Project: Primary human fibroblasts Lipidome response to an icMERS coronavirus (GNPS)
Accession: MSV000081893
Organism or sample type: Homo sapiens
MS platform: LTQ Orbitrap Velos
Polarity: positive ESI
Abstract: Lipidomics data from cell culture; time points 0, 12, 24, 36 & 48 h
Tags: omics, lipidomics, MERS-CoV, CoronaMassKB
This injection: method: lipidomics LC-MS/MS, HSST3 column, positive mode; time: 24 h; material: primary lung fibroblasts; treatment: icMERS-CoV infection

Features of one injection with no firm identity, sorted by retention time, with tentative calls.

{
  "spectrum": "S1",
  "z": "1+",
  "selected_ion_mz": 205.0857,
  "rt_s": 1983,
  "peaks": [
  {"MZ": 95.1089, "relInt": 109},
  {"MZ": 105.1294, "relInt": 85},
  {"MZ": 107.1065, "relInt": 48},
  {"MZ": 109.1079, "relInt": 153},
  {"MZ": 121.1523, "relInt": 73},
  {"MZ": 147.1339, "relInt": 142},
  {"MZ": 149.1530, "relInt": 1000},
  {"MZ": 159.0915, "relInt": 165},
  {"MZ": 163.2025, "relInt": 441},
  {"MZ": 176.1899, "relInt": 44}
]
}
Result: The ion is C12H13O3+. This scan alone may not settle the call. Some main peaks are unassigned, so the spectrum may be mixed.

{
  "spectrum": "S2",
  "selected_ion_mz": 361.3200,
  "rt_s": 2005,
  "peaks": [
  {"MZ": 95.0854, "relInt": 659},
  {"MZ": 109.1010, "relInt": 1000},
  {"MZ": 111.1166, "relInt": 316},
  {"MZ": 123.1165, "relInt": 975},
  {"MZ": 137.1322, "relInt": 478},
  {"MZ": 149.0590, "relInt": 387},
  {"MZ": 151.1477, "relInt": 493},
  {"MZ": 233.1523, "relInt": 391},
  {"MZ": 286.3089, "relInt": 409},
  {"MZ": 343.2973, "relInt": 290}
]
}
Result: Small ions: 151.1477 C11H19+, 137.1322 C10H17+, 123.1165 C9H15+, 111.1166 C8H15+, 109.1010 C8H13+, 95.0854 C7H11+. Ranked ion formulas (unconfirmed): C23H41N2O+ 0.24. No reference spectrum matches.

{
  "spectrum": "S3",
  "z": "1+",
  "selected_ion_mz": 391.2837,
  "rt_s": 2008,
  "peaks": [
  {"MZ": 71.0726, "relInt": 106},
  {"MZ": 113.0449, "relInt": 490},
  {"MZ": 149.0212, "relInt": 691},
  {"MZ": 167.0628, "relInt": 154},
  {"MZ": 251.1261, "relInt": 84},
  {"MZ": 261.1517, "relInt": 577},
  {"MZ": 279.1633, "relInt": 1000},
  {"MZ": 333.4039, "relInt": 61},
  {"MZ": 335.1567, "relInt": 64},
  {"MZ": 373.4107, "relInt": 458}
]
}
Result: Likely formula C24H38O4 ([M+H]+, ion C24H39O4+). Some main peaks are unassigned, so the spectrum may be mixed.
